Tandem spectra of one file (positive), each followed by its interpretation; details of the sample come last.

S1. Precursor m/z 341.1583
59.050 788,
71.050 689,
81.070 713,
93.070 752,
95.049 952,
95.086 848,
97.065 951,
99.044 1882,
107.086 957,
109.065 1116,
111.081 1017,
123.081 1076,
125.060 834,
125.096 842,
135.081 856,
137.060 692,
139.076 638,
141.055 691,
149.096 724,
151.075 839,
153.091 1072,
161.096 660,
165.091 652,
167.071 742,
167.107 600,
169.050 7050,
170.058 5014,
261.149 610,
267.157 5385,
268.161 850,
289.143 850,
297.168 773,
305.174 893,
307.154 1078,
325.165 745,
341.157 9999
Tentative composition C15H26NaO7+. This ion alone may not settle the call. It comes off at 138 s.
Peak formulas, by exact mass: 59.050 = C3H7O+ | 71.050 = C4H7O+ | 81.070 = C6H9+ | 93.070 = C7H9+ | 95.049 = C6H7O+ | 95.086 = C7H11+ | 97.065 = C6H9O+ | 99.044 = C5H7O2+ | 107.086 = C8H11+ | 109.065 = C7H9O+ | 111.081 = C7H11O+ | 125.060 = C7H9O2+ | 135.081 = C9H11O+ | 137.060 = C8H9O2+ | 139.076 = C8H11O2+ | 141.055 = C7H9O3+ | 149.096 = C10H13O+ loss of C5H13NaO6 | 151.075 = C9H11O2+ loss of C6H15NaO5 | 153.091 = C9H13O2+ loss of C6H13NaO5 | 161.096 = C11H13O+ loss of C4H13NaO6 | 165.091 = C10H13O2+ loss of C5H13NaO5 | 167.071 = C9H11O3+ loss of C6H15NaO4 | 167.107 = C10H15O2+ loss of C5H11NaO5 | 169.050 = C8H9O4+ loss of C7H17NaO3 | 170.058 = C8H10O4+• | 267.157 = C13H24NaO4+ loss of C2H2O3 | 297.168 = C14H26NaO5+ loss of CO2 | 341.157 = precursor

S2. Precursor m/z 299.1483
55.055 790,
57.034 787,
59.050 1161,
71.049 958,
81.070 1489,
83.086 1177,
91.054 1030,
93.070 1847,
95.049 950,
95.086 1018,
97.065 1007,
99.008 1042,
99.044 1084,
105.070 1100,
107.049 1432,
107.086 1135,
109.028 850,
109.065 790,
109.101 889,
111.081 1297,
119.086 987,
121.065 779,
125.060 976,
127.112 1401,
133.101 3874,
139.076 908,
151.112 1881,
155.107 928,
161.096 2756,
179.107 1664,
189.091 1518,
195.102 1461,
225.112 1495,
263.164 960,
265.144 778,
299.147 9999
Ion C15H23O6+, likely [M+H]+ of C15H22O6; structure open. A better scan would help confirm this. It comes off at 143 s.
Peak formulas, by exact mass: 55.055 = C4H7+ | 57.034 = C3H5O+ | 59.050 = C3H7O+ | 71.049 = C4H7O+ | 81.070 = C6H9+ | 83.086 = C6H11+ | 91.054 = C7H7+ | 93.070 = C7H9+ | 95.049 = C6H7O+ | 95.086 = C7H11+ | 97.065 = C6H9O+ | 99.008 = C4H3O3+ | 99.044 = C5H7O2+ | 105.070 = C8H9+ loss of C7H14O6 | 107.049 = C7H7O+ loss of C8H16O5 | 107.086 = C8H11+ loss of C7H12O6 | 109.028 = C6H5O2+ loss of C9H18O4 | 109.065 = C7H9O+ loss of C8H14O5 | 109.101 = C8H13+ loss of C7H10O6 | 111.081 = C7H11O+ loss of C8H12O5 | 119.086 = C9H11+ loss of C6H12O6 | 121.065 = C8H9O+ loss of C7H14O5 | 125.060 = C7H9O2+ loss of C8H14O4 | 127.112 = C8H15O+ loss of C7H8O5 | 133.101 = C10H13+ loss of C5H10O6 | 139.076 = C8H11O2+ loss of C7H12O4 | 151.112 = C10H15O+ loss of C5H8O5 | 155.107 = C9H15O2+ loss of C6H8O4 | 161.096 = C11H13O+ loss of C4H10O5 | 179.107 = C11H15O2+ loss of C4H8O4 | 189.091 = C12H13O2+ loss of C3H10O4 | 195.102 = C11H15O3+ loss of C4H8O3 | 225.112 = C12H17O4+ loss of C3H6O2 | 299.147 = precursor

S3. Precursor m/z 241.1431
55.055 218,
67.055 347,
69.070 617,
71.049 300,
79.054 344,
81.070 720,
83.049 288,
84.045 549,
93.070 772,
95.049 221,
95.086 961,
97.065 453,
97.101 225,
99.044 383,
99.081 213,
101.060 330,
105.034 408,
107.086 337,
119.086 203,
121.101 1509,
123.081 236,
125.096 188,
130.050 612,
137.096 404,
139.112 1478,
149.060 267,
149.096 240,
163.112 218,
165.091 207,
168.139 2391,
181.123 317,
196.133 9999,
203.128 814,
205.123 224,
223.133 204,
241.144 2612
Tentative composition C13H21O4+. Much of the strong signal is not assigned to this ion. It comes off at 143 s.

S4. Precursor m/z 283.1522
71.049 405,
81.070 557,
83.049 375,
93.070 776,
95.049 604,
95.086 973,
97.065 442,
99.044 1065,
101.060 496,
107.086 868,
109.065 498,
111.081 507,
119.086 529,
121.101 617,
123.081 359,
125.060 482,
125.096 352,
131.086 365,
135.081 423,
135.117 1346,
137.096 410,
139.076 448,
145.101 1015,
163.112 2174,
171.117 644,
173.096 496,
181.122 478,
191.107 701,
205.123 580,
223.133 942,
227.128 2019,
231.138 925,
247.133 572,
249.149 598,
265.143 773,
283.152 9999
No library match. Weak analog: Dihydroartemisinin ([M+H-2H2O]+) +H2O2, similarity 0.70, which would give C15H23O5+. Tentative formulas, best first: C15H23O5+ 0.78. If C15H23O5+: fragments: 265.143 C15H21O4+, 247.133 C15H19O3+, 227.128 C12H19O4+, 223.133 C13H19O3+, 205.123 C13H17O2+, 191.107 C12H15O2+, 181.122 C11H17O2+, 173.096 C12H13O+, 171.117 C13H15+, 163.112 C11H15O+, 145.101 C11H13+, 139.076 C8H11O2+, 137.096 C9H13O+, 135.117 C10H15+, 135.081 C9H11O+, 131.086 C10H11+, 125.060 C7H9O2+, 121.101 C9H13+, 119.086 C9H11+, 111.081 C7H11O+, 109.065 C7H9O+, 107.086 C8H11+, 101.060 C5H9O2+, 99.044 C5H7O2+, 97.065 C6H9O+, 95.086 C7H11+, 95.049 C6H7O+, 93.070 C7H9+, 83.049 C5H7O+, 81.070 C6H9+, 71.049 C4H7O+. It comes off at 145 s.

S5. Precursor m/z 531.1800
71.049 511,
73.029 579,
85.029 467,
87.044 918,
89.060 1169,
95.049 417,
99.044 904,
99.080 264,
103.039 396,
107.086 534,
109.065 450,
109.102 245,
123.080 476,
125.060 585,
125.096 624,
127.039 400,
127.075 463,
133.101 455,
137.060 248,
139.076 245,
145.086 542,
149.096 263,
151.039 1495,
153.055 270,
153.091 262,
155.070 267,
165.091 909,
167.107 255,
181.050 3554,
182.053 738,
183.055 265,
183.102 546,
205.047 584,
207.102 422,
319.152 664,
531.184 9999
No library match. Tentative formulas, best first: C20H32N2NaO13+ 0.15. Fragments with one fitting formula: 133.101 C10H13+, 109.102 C8H13+, 107.086 C8H11+, 103.039 C4H7O3+, 89.060 C4H9O2+, 87.044 C4H7O2+, 85.029 C4H5O2+, 73.029 C3H5O2+. It comes off at 141 s.

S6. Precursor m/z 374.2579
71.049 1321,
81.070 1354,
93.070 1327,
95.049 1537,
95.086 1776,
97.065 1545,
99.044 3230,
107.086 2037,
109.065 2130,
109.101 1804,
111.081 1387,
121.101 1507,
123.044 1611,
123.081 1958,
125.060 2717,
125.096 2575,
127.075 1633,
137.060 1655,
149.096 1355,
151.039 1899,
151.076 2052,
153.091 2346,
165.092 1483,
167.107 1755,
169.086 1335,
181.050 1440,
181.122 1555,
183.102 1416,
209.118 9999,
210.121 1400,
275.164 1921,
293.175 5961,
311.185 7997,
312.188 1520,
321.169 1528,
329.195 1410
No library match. No confident formula. Fragments with one fitting formula: 121.101 C9H13+, 109.101 C8H13+, 107.086 C8H11+, 95.086 C7H11+, 93.070 C7H9+, 81.070 C6H9+. It comes off at 140 s.

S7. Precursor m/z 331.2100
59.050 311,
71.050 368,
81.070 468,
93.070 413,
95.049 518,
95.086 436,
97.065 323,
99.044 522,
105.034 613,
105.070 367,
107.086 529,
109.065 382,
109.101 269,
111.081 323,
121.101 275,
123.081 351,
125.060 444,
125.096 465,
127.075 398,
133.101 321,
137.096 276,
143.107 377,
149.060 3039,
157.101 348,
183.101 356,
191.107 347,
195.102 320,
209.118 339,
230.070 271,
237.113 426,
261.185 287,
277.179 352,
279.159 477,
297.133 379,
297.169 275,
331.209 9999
Ion C15H32NaO6+, likely [M+Na]+ of C15H32O6; structure open. Likely class: Organooxygen compounds. This ion alone may not settle the call. It comes off at 143 s.
Peak formulas, by exact mass: 59.050 = C3H7O+ | 71.050 = C4H7O+ | 81.070 = C6H9+ | 93.070 = C7H9+ | 95.049 = C6H7O+ | 95.086 = C7H11+ | 97.065 = C6H9O+ | 99.044 = C5H7O2+ | 105.034 = C7H5O+ | 105.070 = C8H9+ | 107.086 = C8H11+ | 109.065 = C7H9O+ | 109.101 = C8H13+ | 111.081 = C7H11O+ | 121.101 = C9H13+ | 125.060 = C7H9O2+ | 127.075 = C7H11O2+ | 133.101 = C10H13+ loss of C5H19NaO6 | 137.096 = C9H13O+ loss of C6H19NaO5 | 143.107 = C8H15O2+ loss of C7H17NaO4 | 157.101 = C12H13+ loss of C3H19NaO6 | 331.209 = precursor

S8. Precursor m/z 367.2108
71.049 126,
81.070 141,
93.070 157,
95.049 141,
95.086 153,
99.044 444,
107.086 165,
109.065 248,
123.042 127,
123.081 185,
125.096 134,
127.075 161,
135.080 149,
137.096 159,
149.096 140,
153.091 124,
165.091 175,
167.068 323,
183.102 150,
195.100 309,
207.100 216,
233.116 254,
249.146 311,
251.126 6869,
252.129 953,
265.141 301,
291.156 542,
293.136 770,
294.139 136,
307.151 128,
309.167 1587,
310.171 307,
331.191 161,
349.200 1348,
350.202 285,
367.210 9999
Likely magnesium adduct ion: MgC16H36O5Cl+. It comes off at 144 s.

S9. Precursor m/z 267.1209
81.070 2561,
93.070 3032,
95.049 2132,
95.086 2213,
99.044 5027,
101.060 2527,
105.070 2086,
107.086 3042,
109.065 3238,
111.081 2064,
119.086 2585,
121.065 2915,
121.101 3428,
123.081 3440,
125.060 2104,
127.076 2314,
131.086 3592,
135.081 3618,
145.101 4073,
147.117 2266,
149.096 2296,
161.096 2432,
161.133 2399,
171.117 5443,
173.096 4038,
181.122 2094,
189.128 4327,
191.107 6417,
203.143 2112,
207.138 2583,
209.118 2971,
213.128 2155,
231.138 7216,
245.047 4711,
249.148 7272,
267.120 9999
Tentative composition C12H20NaO5+. It comes off at 145 s.
Peak formulas, by exact mass: 81.070 = C6H9+ loss of C6H11NaO5 | 93.070 = C7H9+ loss of C5H11NaO5 | 95.049 = C6H7O+ loss of C6H13NaO4 | 95.086 = C7H11+ loss of C5H9NaO5 | 99.044 = C5H7O2+ loss of C7H13NaO3 | 101.060 = C5H9O2+ loss of C7H11NaO3 | 105.070 = C8H9+ loss of C4H11NaO5 | 107.086 = C8H11+ loss of C4H9NaO5 | 109.065 = C7H9O+ loss of C5H11NaO4 | 111.081 = C7H11O+ loss of C5H9NaO4 | 119.086 = C9H11+ loss of C3H9NaO5 | 121.065 = C8H9O+ loss of C4H11NaO4 | 121.101 = C9H13+ loss of C3H7NaO5 | 125.060 = C7H9O2+ loss of C5H11NaO3 | 127.076 = C7H11O2+ loss of C5H9NaO3 | 131.086 = C10H11+ loss of C2H9NaO5 | 135.081 = C9H11O+ loss of C3H9NaO4 | 145.101 = C11H13+ loss of CH7NaO5 | 147.117 = C11H15+ loss of CH5NaO5 | 149.096 = C10H13O+ loss of C2H7NaO4 | 161.096 = C11H13O+ loss of CH7NaO4 | 173.096 = C12H13O+ loss of H7NaO4 | 181.122 = C11H17O2+ loss of CH3NaO3 | 191.107 = C12H15O2+ loss of H5NaO3 | 209.118 = C12H17O3+ loss of H3NaO2 | 267.120 = precursor

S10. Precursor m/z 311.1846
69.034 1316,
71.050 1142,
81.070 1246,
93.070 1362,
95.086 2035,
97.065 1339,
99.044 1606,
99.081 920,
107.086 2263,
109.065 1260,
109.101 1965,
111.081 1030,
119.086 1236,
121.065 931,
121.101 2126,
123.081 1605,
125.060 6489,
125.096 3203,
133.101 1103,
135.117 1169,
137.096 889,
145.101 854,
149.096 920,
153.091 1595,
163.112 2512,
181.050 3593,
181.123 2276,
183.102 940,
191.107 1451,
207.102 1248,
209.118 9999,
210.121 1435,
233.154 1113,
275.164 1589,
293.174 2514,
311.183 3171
Tentative composition C17H27O5+. A better scan would help confirm this. It comes off at 139 s.
Peak formulas, by exact mass: 69.034 = C4H5O+ | 71.050 = C4H7O+ | 81.070 = C6H9+ | 93.070 = C7H9+ | 95.086 = C7H11+ | 97.065 = C6H9O+ | 99.044 = C5H7O2+ | 99.081 = C6H11O+ | 107.086 = C8H11+ | 109.065 = C7H9O+ | 109.101 = C8H13+ | 111.081 = C7H11O+ | 119.086 = C9H11+ loss of C8H16O5 | 121.065 = C8H9O+ loss of C9H18O4 | 121.101 = C9H13+ loss of C8H14O5 | 125.060 = C7H9O2+ loss of C10H18O3 | 133.101 = C10H13+ loss of C7H14O5 | 135.117 = C10H15+ loss of C7H12O5 | 137.096 = C9H13O+ loss of C8H14O4 | 145.101 = C11H13+ loss of C6H14O5 | 149.096 = C10H13O+ loss of C7H14O4 | 153.091 = C9H13O2+ loss of C8H14O3 | 163.112 = C11H15O+ loss of C6H12O4 | 181.050 = C9H9O4+ loss of C8H18O | 181.123 = C11H17O2+ loss of C6H10O3 | 183.102 = C10H15O3+ loss of C7H12O2 | 191.107 = C12H15O2+ loss of C5H12O3 | 207.102 = C12H15O3+ loss of C5H12O2 | 209.118 = C12H17O3+ loss of C5H10O2 | 233.154 = C15H21O2+ loss of C2H6O3 | 275.164 = C17H23O3+ loss of 2 H2O | 293.174 = C17H25O4+ loss of H2O | 311.183 = precursor

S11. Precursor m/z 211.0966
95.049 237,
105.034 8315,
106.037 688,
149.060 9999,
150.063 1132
Tentatively 2-(2-Hydroxyethoxy)ethyl benzoate, O=C(OCCOCCO)c1ccccc1 or a related isomer (C11H14O4, [M+H]+). Likely class: Benzene and substituted derivatives. It comes off at 141 s.
Chance of each structure for C11H14O4 [M+H]+: 2-(2-Hydroxyethoxy)ethyl benzoate, O=C(OCCOCCO)c1ccccc1 44% | not listed 56%
Peak formulas, by exact mass: 105.034 = C7H5O+ loss of C4H10O3 | 149.060 = C9H9O2+ loss of C2H6O2

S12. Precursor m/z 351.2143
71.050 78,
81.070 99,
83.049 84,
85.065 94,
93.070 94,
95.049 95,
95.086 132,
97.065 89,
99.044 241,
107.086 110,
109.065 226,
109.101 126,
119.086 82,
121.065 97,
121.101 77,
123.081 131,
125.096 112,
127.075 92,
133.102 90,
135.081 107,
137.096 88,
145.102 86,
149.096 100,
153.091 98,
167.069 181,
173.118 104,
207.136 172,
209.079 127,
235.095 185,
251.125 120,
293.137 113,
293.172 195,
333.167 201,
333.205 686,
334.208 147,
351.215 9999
Tentative composition C18H32NaO5+. It comes off at 144 s.
Peak formulas, by exact mass: 71.050 = C4H7O+ | 81.070 = C6H9+ | 83.049 = C5H7O+ | 85.065 = C5H9O+ | 93.070 = C7H9+ | 95.049 = C6H7O+ | 95.086 = C7H11+ | 97.065 = C6H9O+ | 99.044 = C5H7O2+ | 107.086 = C8H11+ | 109.065 = C7H9O+ | 109.101 = C8H13+ | 119.086 = C9H11+ | 121.065 = C8H9O+ | 121.101 = C9H13+ | 127.075 = C7H11O2+ | 133.102 = C10H13+ | 135.081 = C9H11O+ | 137.096 = C9H13O+ | 145.102 = C11H13+ | 149.096 = C10H13O+ | 153.091 = C9H13O2+ loss of C9H19NaO3 | 167.069 = C7H12NaO3+ loss of C11H20O2 | 173.118 = C9H17O3+ loss of C9H15NaO2 | 207.136 = C11H20NaO2+ loss of C7H12O3 | 209.079 = C9H14NaO4+ loss of C9H18O | 235.095 = C11H16NaO4+ loss of C7H16O | 251.125 = C12H20NaO4+ loss of C6H12O | 293.137 = C14H22NaO5+ loss of C4H10 | 293.172 = C15H26NaO4+ loss of C3H6O | 333.205 = C18H30NaO4+ loss of H2O | 351.215 = precursor

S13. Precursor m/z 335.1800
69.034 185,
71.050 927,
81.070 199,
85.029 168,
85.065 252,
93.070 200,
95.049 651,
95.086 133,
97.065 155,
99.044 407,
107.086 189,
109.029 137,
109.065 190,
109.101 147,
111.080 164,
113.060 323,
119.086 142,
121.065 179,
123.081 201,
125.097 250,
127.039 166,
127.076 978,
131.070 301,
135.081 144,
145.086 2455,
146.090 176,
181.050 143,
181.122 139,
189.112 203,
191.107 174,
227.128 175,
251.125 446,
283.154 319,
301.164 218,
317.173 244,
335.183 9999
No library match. Tentative formulas, best first: C14H27N2O7+ 0.47. Fragments with one fitting formula: 119.086 C9H11+, 109.101 C8H13+, 107.086 C8H11+, 95.086 C7H11+, 93.070 C7H9+, 85.029 C4H5O2+, 81.070 C6H9+. It comes off at 139 s.

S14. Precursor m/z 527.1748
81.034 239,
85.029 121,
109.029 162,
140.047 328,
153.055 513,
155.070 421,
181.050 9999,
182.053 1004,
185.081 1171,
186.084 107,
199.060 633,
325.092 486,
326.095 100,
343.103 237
Tentatively COc1cc(C(=O)OCC2OC(Oc3cc(OC)c(OC)c(OC)c3)C(O)C(O)C2O)cc(OC)c1O or a related isomer (C24H30O13, [M+H]+). Likely class: Tannins. It comes off at 140 s.
Chance of each structure for C24H30O13 [M+H]+: COc1cc(C(=O)OCC2OC(Oc3cc(OC)c(OC)c(OC)c3)C(O)C(O)C2O)cc(OC)c1O 12% | COc1cc(OC)c(OC2OC(COC(=O)c3cc(OC)c(O)c(OC)c3)C(O)C(O)C2O)c(OC)c1 (in silico) 4% | not listed 84%
Peak formulas, by exact mass: 153.055 = C8H9O3+ | 155.070 = C8H11O3+ | 181.050 = C9H9O4+ | 185.081 = C9H13O4+ | 199.060 = C9H11O5+ | 325.092 = C15H17O8+

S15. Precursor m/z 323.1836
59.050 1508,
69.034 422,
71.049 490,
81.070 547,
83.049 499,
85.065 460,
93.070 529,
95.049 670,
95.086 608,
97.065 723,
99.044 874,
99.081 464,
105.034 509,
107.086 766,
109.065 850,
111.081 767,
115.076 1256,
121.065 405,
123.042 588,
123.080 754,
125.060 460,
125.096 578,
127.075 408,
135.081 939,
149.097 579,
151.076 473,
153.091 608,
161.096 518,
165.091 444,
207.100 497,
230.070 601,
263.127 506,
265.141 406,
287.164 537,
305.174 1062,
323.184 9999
The ion is C18H27O5+. A better scan would help confirm this. It comes off at 144 s.
Peak formulas, by exact mass: 59.050 = C3H7O+ | 69.034 = C4H5O+ | 71.049 = C4H7O+ | 81.070 = C6H9+ | 83.049 = C5H7O+ | 85.065 = C5H9O+ | 93.070 = C7H9+ | 95.049 = C6H7O+ | 95.086 = C7H11+ | 97.065 = C6H9O+ | 99.044 = C5H7O2+ | 99.081 = C6H11O+ | 105.034 = C7H5O+ | 107.086 = C8H11+ | 109.065 = C7H9O+ | 111.081 = C7H11O+ | 115.076 = C6H11O2+ | 121.065 = C8H9O+ | 125.060 = C7H9O2+ loss of C11H18O3 | 127.075 = C7H11O2+ loss of C11H16O3 | 135.081 = C9H11O+ loss of C9H16O4 | 149.097 = C10H13O+ loss of C8H14O4 | 151.076 = C9H11O2+ loss of C9H16O3 | 153.091 = C9H13O2+ loss of C9H14O3 | 161.096 = C11H13O+ loss of C7H14O4 | 165.091 = C10H13O2+ loss of C8H14O3 | 207.100 = C12H15O3+ loss of C6H12O2 | 263.127 = C15H19O4+ loss of C3H8O | 287.164 = C18H23O3+ loss of 2 H2O | 305.174 = C18H25O4+ loss of H2O | 323.184 = precursor

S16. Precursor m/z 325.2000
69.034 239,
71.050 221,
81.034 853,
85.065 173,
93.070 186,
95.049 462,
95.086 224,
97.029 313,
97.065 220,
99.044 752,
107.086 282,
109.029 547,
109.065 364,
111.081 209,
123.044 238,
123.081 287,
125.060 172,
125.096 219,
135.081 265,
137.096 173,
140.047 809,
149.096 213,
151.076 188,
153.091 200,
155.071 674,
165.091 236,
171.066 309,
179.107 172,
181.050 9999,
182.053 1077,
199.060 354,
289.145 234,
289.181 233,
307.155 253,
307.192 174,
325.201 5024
The ion is C18H29O5+. A better scan would help confirm this. It comes off at 139 s.
Peak formulas, by exact mass: 81.034 = C5H5O+ | 95.049 = C6H7O+ | 99.044 = C5H7O2+ | 109.029 = C6H5O2+ | 155.071 = C8H11O3+ loss of C10H18O2 | 181.050 = C9H9O4+ loss of C9H20O | 325.201 = precursor

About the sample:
Organism or sample type: Homo sapiens
Instrument: Q Exactive
Study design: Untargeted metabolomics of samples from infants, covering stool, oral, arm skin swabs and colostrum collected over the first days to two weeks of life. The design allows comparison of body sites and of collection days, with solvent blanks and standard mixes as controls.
Sample metadata: extract: ethanol-water (9:1); method: C18 reverse phase, positive ESI, Q Exactive; material: arm skin swab; time: day 3
